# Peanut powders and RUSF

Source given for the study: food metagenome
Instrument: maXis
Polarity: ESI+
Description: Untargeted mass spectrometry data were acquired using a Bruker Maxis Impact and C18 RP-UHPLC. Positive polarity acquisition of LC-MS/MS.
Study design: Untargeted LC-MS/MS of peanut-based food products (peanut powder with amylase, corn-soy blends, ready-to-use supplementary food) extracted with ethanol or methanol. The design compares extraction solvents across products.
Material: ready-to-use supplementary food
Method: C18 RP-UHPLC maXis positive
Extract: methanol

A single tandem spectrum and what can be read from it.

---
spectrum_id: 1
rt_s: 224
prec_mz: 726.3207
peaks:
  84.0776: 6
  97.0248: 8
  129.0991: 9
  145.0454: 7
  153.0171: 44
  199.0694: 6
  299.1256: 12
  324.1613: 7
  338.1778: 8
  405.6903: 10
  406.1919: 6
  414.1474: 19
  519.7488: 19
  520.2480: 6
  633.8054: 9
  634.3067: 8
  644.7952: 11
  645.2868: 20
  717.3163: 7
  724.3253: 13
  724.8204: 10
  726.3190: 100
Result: Unassigned.
